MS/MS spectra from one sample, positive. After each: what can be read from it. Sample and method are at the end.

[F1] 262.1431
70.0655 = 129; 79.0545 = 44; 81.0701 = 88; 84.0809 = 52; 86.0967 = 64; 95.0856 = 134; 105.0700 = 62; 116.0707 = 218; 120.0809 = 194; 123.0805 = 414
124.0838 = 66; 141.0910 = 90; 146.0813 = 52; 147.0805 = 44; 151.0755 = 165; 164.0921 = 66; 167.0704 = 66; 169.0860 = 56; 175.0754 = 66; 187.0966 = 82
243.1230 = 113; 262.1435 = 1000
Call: Best ion formula, uncertain: C15H20NO3+. Retention 2.1 min.
Assigned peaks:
70.0655 = C4H8N+
79.0545 = C6H7+
81.0701 = C6H9+
84.0809 = C5H10N+
86.0967 = C5H12N+
95.0856 = C7H11+
105.0700 = C8H9+
116.0707 = C5H10NO2+
120.0809 = C8H10N+
123.0805 = C8H11O+
141.0910 = C8H13O2+
146.0813 = C6H12NO3+
147.0805 = C10H11O+
151.0755 = C9H11O2+
167.0704 = C9H11O3+
169.0860 = C9H13O3+
175.0754 = C11H11O2+
262.1435 = C15H20NO3+ precursor

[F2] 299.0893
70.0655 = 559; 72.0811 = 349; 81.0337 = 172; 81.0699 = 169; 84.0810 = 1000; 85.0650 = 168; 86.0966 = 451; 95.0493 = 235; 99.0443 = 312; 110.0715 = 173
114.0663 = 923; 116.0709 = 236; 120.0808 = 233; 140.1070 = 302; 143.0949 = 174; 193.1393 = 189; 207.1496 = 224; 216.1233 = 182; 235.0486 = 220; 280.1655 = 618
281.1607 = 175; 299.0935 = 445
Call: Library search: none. Formula: undetermined. Small ions: 120.0808 C8H10N+, 116.0709 C5H10NO2+, 86.0966 C5H12N+, 84.0810 C5H10N+, 81.0699 C6H9+, 72.0811 C4H10N+, 70.0655 C4H8N+. Retention 2.1 min.

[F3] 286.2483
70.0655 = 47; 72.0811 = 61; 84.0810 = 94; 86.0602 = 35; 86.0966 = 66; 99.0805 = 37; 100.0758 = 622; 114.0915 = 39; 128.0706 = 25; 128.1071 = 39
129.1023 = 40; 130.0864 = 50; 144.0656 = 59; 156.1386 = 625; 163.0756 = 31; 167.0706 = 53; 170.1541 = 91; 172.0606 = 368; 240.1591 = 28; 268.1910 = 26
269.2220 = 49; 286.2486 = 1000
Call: C15H32N3O2+; most likely C15H31N3O2 as [M+H]+. No structure assigned. Retention 2.0 min.
Assigned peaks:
70.0655 = C4H8N+
72.0811 = C4H10N+
84.0810 = C5H10N+
86.0602 = C4H8NO+
86.0966 = C5H12N+
99.0805 = C6H11O+
100.0758 = C5H10NO+
114.0915 = C6H12NO+
128.0706 = C6H10NO2+
128.1071 = C7H14NO+
129.1023 = C6H13N2O+
130.0864 = C6H12NO2+
156.1386 = C9H18NO+
170.1541 = C10H20NO+
269.2220 = C15H29N2O2+
286.2486 = C15H32N3O2+ precursor

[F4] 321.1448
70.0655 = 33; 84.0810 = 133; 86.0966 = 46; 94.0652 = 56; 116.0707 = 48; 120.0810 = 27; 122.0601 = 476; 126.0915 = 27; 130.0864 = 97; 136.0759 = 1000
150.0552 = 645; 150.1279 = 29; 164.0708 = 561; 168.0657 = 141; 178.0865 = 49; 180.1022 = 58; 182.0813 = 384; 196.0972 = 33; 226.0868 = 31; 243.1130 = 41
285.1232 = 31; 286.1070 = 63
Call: Best ion formula, uncertain: C16H21N2O5+. This spectrum alone may not be enough to confirm it. Retention 2.2 min.
Assigned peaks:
84.0810 = C5H10N+
86.0966 = C5H12N+
94.0652 = C6H8N+
116.0707 = C5H10NO2+
122.0601 = C7H8NO+
130.0864 = C6H12NO2+
136.0759 = C8H10NO+
150.0552 = C8H8NO2+
164.0708 = C9H10NO2+
168.0657 = C8H10NO3+
178.0865 = C10H12NO2+
180.1022 = C10H14NO2+
182.0813 = C9H12NO3+
243.1130 = C14H15N2O2+
286.1070 = C16H16NO4+

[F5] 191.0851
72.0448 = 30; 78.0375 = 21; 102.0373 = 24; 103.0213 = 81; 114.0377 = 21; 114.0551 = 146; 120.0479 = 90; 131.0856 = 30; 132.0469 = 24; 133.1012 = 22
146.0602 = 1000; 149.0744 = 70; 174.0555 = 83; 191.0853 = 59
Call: C7H15N2O2S+; most likely C7H14N2O2S as [M+H]+. No structure assigned. Much of the strong signal is not assigned to this ion. Retention 2.0 min.

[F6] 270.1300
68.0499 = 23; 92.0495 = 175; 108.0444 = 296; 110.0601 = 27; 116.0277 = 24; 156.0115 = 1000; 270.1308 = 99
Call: Best ion formula, uncertain: C11H21NNaO5+. This ion alone may not settle the call. Much of the strong signal is not assigned to this ion. Retention 2.1 min.

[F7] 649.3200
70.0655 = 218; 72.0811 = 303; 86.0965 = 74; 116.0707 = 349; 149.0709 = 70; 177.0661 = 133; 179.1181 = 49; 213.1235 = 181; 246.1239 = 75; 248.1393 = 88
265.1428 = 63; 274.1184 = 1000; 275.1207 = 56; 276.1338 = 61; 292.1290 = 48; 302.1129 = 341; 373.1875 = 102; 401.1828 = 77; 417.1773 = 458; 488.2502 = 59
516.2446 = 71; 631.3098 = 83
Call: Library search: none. Formula: undetermined. Small ions: 116.0707 C5H10NO2+, 86.0965 C5H12N+, 72.0811 C4H10N+, 70.0655 C4H8N+. Retention 2.1 min.

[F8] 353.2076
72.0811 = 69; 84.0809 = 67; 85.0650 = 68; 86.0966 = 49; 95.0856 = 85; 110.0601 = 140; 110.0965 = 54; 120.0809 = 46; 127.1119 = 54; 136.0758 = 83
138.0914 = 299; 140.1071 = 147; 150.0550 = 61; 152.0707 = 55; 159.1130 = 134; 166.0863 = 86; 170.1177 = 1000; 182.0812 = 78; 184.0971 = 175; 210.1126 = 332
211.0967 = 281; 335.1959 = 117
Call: Best ion formula, uncertain: C18H29N2O5+. Retention 2.1 min.
Assigned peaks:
72.0811 = C4H10N+
84.0809 = C5H10N+
85.0650 = C5H9O+
86.0966 = C5H12N+
95.0856 = C7H11+
110.0601 = C6H8NO+
110.0965 = C7H12N+
120.0809 = C8H10N+
127.1119 = C8H15O+
136.0758 = C8H10NO+
138.0914 = C8H12NO+
140.1071 = C8H14NO+
150.0550 = C8H8NO2+
152.0707 = C8H10NO2+
159.1130 = C7H15N2O2+
166.0863 = C9H12NO2+
170.1177 = C9H16NO2+
182.0812 = C9H12NO3+
184.0971 = C9H14NO3+
210.1126 = C11H16NO3+
211.0967 = C11H15O4+
335.1959 = C18H27N2O4+

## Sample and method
Source: Homo sapiens
Mass spectrometer: Q Exactive
Study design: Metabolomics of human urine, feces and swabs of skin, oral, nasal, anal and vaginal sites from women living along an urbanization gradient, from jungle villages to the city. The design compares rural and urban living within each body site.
Extract: ethanol-water (9:1)
Method: C18 positive ESI, Q Exactive
Material: feces
Clinical group: healthy
Study: Amerindians UrbanizationGradient
